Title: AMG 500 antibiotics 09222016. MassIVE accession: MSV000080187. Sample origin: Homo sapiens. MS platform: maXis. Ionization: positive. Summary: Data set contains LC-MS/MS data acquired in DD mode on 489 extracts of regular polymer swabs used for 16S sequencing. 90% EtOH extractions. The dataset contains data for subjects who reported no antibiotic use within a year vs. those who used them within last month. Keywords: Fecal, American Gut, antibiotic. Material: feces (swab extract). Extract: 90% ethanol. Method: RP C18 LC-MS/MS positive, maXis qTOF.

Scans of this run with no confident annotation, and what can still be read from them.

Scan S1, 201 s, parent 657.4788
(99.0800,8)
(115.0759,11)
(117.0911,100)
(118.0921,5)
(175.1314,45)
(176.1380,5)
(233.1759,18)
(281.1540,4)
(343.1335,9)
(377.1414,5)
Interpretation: Likely PPG (11), CC(O)COC(C)COC(C)COC(C)COC(C)COC(C)COC(C)COC(C)COC(C)COC(C)COC(C)CO (C33H68O12, [M+H]+). This scan alone may not settle the call.
Peaks:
117.0911 C6H13O2+
115.0759 C6H11O2+
99.0800 C6H11O+
Chance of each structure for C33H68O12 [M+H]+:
PPG (11), CC(O)COC(C)COC(C)COC(C)COC(C)COC(C)COC(C)COC(C)COC(C)COC(C)COC(C)CO 0.78
something else 0.22

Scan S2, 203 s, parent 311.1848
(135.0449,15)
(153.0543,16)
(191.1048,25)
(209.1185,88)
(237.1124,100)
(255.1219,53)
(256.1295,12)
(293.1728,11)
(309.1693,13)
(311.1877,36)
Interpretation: Best ion formula, uncertain: C17H27O5+. This scan alone may not settle the call.
Peaks:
311.1877 C17H27O5+ precursor
293.1728 C17H25O4+ (H2O lost)
256.1295 C13H20O5+•
255.1219 C13H19O5+ (C4H8 lost)
237.1124 C13H17O4+ (C4H10O lost)
153.0543 C8H9O3+

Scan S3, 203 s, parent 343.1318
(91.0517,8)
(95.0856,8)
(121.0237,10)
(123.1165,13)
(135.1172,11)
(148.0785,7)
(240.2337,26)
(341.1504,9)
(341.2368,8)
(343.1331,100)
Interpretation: Small ions: 135.1172 C10H15+, 123.1165 C9H15+, 95.0856 C7H11+. No confident formula. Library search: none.

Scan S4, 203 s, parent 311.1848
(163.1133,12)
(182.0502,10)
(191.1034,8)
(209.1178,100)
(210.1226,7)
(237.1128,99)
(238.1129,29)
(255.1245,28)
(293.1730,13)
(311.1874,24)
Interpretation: Best ion formula, uncertain: C17H27O5+. This scan alone may not settle the call.
Peaks:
311.1874 C17H27O5+ precursor
293.1730 C17H25O4+ (H2O lost)
237.1128 C13H17O4+ (C4H10O lost)
209.1178 C12H17O3+

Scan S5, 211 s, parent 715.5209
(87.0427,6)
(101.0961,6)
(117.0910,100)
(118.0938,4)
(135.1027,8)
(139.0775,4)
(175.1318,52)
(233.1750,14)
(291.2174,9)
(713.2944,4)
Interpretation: Likely PPG (12), CC(O)COC(C)COC(C)COC(C)COC(C)COC(C)COC(C)COC(C)COC(C)COC(C)COC(C)COC(C)CO or a close isomer (C36H74O13, [M+H]+). Likely class: Organooxygen compounds.
Peaks:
291.2174 C15H31O5+
233.1750 C12H25O4+
175.1318 C9H19O3+
117.0910 C6H13O2+
101.0961 C6H13O+
Chance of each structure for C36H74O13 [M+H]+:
PPG (12), CC(O)COC(C)COC(C)COC(C)COC(C)COC(C)COC(C)COC(C)COC(C)COC(C)COC(C)COC(C)CO 0.33
something else 0.67

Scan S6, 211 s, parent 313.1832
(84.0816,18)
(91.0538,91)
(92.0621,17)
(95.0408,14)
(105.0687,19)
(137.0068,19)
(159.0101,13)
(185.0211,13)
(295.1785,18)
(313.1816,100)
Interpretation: Small ions: 105.0687 C8H9+, 91.0538 C7H7+. No confident formula. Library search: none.

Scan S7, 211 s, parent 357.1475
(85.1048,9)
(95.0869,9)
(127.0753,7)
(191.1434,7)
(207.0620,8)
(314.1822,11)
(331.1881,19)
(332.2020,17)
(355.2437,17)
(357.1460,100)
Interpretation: Small ions: 127.0753 C7H11O2+. No confident formula. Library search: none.

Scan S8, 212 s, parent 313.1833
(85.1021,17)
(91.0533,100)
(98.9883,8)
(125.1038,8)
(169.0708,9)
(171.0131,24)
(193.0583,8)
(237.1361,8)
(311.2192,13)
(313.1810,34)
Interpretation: C17H29O3S+; most likely C17H28O3S as [M+H]+. No structure assigned. This scan alone may not settle the call.
Peaks:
313.1810 C17H29O3S+ precursor
91.0533 C7H7+

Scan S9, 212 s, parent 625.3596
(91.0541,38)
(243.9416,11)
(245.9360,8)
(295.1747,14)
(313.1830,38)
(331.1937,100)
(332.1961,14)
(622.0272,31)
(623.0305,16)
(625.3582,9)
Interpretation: Best ion formula, uncertain: C34H57O6S2+. Likely class: Benzene and substituted derivatives.
Peaks:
625.3582 C34H57O6S2+ precursor
331.1937 C17H31O4S+
313.1830 C17H29O3S+
295.1747 C14H31O2S2+
91.0541 C7H7+
Chance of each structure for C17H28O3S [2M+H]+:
4-undecylbenzenesulfonic acid, CCCCCCCCCCCc1ccc(S(=O)(=O)O)cc1 0.30
something else 0.70

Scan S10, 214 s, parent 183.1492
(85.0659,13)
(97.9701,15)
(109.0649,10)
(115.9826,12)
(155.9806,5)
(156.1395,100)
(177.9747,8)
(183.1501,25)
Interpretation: C10H19N2O+; most likely C10H18N2O as [M+H]+. No structure assigned.

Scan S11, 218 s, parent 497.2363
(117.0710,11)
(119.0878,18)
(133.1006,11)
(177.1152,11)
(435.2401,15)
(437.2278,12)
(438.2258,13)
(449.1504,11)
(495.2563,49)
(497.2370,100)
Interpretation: Best ion formula, uncertain: C23H38NaO10+. Another ion of the same compound would help confirm this.

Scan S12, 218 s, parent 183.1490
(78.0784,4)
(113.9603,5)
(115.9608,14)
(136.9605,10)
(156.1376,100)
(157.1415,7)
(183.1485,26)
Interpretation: C10H19N2O+; most likely C10H18N2O as [M+H]+. No structure assigned.
Peaks:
183.1485 C10H19N2O+ precursor
156.1376 C9H18NO+ (HCN lost)

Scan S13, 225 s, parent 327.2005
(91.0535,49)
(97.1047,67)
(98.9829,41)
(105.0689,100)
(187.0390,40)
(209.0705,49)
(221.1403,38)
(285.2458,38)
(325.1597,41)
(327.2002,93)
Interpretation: Small ions: 105.0689 C8H9+, 91.0535 C7H7+. No confident formula. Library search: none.

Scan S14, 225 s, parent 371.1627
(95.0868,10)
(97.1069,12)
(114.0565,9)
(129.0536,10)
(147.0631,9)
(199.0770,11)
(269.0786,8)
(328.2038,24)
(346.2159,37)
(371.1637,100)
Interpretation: No confident formula. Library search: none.

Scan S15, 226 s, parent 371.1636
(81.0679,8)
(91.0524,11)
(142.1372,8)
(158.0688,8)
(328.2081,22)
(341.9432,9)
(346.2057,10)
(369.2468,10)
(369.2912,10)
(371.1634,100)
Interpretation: No confident formula. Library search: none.
